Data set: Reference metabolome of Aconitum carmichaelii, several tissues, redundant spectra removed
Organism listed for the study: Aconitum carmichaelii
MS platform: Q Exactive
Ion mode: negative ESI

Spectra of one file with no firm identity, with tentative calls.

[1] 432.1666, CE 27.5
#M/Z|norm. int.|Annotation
59.0139|2|
61.9883|1|
71.0139|1|
78.9190|2|
111.0202|1|
135.0453|2|
138.0563|1|
147.0331|2|
162.0563|100|C9H8NO2-
163.0598|5|
188.0722|2|
270.1138|50|C16H16NO3-
271.1169|4|
300.0983|1|
Assignment: Ion C22H26NO8-, likely [M-H]- of C22H27NO8; structure open.
Possible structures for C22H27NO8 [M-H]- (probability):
- OCC1OC(Oc2ccc(CC3NCCc4cc(O)c(O)cc43)cc2)C(O)C(O)C1O (0.12)
- OCC1OC(Oc2c(O)ccc3c2C(Cc2ccc(O)cc2)NCC3)C(O)C(O)C1O (0.12)
- not listed (0.76)

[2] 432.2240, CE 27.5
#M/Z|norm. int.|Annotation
59.0139|82|C2H3O2-
63.0680|15|
71.0140|39|C3H3O2-
73.0293|17|C3H5O2-
89.0244|25|C3H5O3-
101.0246|22|C4H5O3-
113.0248|16|C5H5O3-
119.0344|18|C4H7O4-
139.9943|15|
161.0449|17|C6H9O5-
250.0164|16|
305.3123|20|
312.8529|20|
389.2186|100|C19H33O8-
Assignment: Tentative composition C20H34NO9-.

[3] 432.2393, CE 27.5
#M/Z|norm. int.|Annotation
59.0139|100|C2H3O2-
61.9883|5|
71.0138|10|C3H3O2-
85.0297|4|
87.0091|3|
89.0246|7|C3H5O3-
93.0347|11|C6H5O-
94.0376|4|
99.0089|4|
101.0247|3|
123.0088|8|
124.0122|4|
125.0249|4|
137.0247|18|C7H5O3-
138.0280|7|
138.0563|12|C7H8NO2-
149.0607|7|C9H9O2-
161.0460|3|
162.0566|25|C9H8NO2-
270.1139|11|C16H16NO3-
372.2187|9|C22H30NO4-
397.1725|8|
Assignment: Tentative composition C24H34NO6-.

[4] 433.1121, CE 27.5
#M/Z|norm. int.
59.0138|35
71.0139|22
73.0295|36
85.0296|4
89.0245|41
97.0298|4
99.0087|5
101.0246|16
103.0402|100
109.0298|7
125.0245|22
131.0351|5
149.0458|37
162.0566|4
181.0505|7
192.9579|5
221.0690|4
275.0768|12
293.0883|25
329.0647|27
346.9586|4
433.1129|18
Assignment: Ranked ion formulas (unconfirmed): C14H26O13P- 0.52; C15H22N4O9P- 0.10. Under C14H26O13P-: fragments: 329.0647 C10H18O10P-, 293.0883 C11H17O9-, 275.0768 C11H15O8-, 181.0505 C9H9O4-, 149.0458 C5H9O5-, 131.0351 C5H7O4-, 125.0245 C6H5O3-, 109.0298 C6H5O2-, 103.0402 C4H7O3-, 101.0246 C4H5O3-, 99.0087 C4H3O3-, 97.0298 C5H5O2-, 89.0245 C3H5O3-, 85.0296 C4H5O2-, 73.0295 C3H5O2-, 71.0139 C3H3O2-, 59.0138 C2H3O2-.

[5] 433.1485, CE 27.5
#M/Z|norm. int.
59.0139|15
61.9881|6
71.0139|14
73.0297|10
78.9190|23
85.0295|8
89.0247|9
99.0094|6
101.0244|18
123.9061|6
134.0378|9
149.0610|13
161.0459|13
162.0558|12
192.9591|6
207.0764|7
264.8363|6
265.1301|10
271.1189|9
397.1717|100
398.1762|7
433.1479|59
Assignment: Losses from the precursor: HCl to 397.1717. By mass alone: 161.0459 C6H9O5-, 101.0244 C4H5O3-, 99.0094 C4H3O3-, 89.0247 C3H5O3-, 85.0295 C4H5O2-, 73.0297 C3H5O2-, 71.0139 C3H3O2-, 59.0139 C2H3O2-. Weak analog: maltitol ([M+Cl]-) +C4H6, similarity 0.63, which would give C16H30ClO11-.

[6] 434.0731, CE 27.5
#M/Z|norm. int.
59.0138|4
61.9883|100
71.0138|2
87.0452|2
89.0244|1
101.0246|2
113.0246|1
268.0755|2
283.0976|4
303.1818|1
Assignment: Ranked ion formulas (unconfirmed): C19H16NO11- 0.81; C20H20NO6S2- 0.13.

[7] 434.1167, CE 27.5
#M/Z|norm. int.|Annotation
78.9591|6|CClO2-
108.0218|46|C3H7ClNO-
109.0296|1|
126.9963|1|
143.0712|1|
152.9959|10|C4H6ClO4-
157.0659|2|
158.0378|2|
167.0634|14|C10H12Cl-
171.0452|2|
185.0610|7|C12H9O2-
211.0534|2|
212.0476|2|
213.0559|100|C13H9O3-
214.0593|8|
309.2073|1|
407.1060|7|C24H20ClO4-
408.1075|1|
Assignment: [M-H]- of C25H22ClNO4; a weak lead is CC(C)C(C(=O)OC(C#N)c1cccc(Oc2ccc(O)cc2)c1)c1ccc(Cl)cc1 or something close to it.
Possible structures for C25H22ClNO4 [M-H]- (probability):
- CC(C)C(C(=O)OC(C#N)c1cccc(Oc2ccc(O)cc2)c1)c1ccc(Cl)cc1 (0.40)
- CC(C)C(C(=O)OC(C#N)c1cccc(Oc2ccccc2O)c1)c1ccc(Cl)cc1 (0.09)
- not listed (0.51)

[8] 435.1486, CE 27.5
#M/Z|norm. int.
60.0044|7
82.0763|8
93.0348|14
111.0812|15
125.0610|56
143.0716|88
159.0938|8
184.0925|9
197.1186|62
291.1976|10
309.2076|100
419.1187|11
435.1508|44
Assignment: By mass alone: 143.0716 C7H11O3-, 125.0610 C7H9O2-, 93.0348 C6H5O-. Ranked ion formulas (unconfirmed): C22H29O5P2- 0.19.

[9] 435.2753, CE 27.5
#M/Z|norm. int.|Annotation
72.9931|5|C2HO3-
78.9590|4|
97.0657|7|C6H9O-
125.0609|38|C7H9O2-
143.0715|67|C7H11O3-
144.0746|3|
152.9958|5|
165.1284|3|
181.1240|2|
193.1232|2|
202.9551|2|
211.1337|4|C12H19O3-
221.1555|2|
240.1364|2|
242.0818|3|
247.2062|4|C17H27O-
291.1961|26|C18H27O3-
292.1993|2|
309.2073|100|C18H29O4-
310.2098|8|
391.0605|2|
435.2774|10|C25H39O6- precursor
Assignment: Tentative composition C25H39O6-.

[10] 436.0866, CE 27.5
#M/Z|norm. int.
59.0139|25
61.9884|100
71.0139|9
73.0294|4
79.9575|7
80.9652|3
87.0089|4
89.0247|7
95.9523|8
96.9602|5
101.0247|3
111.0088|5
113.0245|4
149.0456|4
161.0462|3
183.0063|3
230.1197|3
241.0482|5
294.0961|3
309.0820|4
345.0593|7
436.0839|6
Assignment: By mass alone: 89.0247 C3H5O3-, 71.0139 C3H3O2-, 59.0139 C2H3O2-. Ranked ion formulas (unconfirmed): C23H18NO6S- 0.11.

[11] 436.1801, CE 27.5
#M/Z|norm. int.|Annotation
59.0137|1|C2H3O2-
69.9472|1|
69.9505|1|
79.9574|11|
80.9652|3|HO3S-
95.9524|12|
96.9602|9|HO4S-
356.2236|1|C22H30NO3-
436.1799|100|C22H30NO6S- precursor
Assignment: Ion C22H30NO6S-, likely [M-H]- of C22H31NO6S; structure open.
Possible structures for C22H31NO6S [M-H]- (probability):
- CCNCC#CC(C)(C)OC(=O)C(OS(=O)(=O)O)(c1ccccc1)C1CCCCC1 (in silico) (0.12)
- not listed (0.88)

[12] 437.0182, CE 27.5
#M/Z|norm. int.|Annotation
59.0138|65|C2H3O2-
71.0139|50|C3H3O2-
73.0295|14|C3H5O2-
85.0296|24|C4H5O2-
89.0245|30|C3H5O3-
99.9258|18|
100.9336|58|
101.0245|41|C4H5O3-
113.0247|17|C5H5O3-
115.9209|48|
116.9287|38|
119.0503|27|C8H7O-
161.0457|22|C6H9O5-
163.0402|20|C9H7O3-
188.0721|12|
210.9704|27|
232.0615|14|
246.9704|16|C7H10Cl3O3-
276.0508|12|
305.1607|39|
357.0073|100|C13H16Cl3O5-
358.0092|13|
Assignment: Tentative composition C14H20Cl3O9-.
Possible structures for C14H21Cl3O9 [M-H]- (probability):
- CC(=O)OCC1OC(OC2(CCl)OC(CCl)C(O)C2O)C(O)C(O)C1Cl (0.37)
- CC(=O)OCC1OC(OC2(O)C(CCl)OC(CCl)C2O)C(O)C(O)C1Cl (0.09)
- CC(=O)C1(O)C(O)C(OC2(CCl)OC(CCl)C(O)C2O)OC(CO)C1Cl (0.08)
- CC(=O)C1(OC2(CCl)OC(CCl)C(O)C2O)OC(CO)C(Cl)C(O)C1O (0.07)
- CC(=O)C1(CO)OC(OC2(CCl)OC(CCl)C(O)C2O)C(O)C(O)C1Cl (0.06)
- not listed (0.33)

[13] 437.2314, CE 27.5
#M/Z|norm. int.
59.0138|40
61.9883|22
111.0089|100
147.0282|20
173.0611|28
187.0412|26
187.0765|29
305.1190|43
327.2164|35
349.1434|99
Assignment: By mass alone: 111.0089 C5H3O3-, 59.0138 C2H3O2-.

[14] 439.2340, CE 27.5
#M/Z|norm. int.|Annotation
67.0190|8|C4H3O-
85.0296|9|C4H5O2-
111.0090|100|C5H3O3-
112.0125|2|
129.0196|4|C5H5O4-
171.1028|5|C9H15O3-
327.2180|21|C18H31O5-
328.2212|2|
439.2346|2|C23H35O8- precursor
Assignment: Tentative composition C23H35O8-.

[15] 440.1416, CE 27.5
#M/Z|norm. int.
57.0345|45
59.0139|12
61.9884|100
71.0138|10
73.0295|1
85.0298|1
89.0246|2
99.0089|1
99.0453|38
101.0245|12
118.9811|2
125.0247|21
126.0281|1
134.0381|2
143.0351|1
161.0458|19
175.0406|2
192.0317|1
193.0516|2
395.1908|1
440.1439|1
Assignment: Ranked ion formulas (unconfirmed): C16H26NO13- 0.75. Under C16H26NO13-: fragments: 161.0458 C6H9O5-, 125.0247 C6H5O3-, 101.0245 C4H5O3-, 99.0453 C5H7O2-, 71.0138 C3H3O2-, 59.0139 C2H3O2-, 57.0345 C3H5O-.
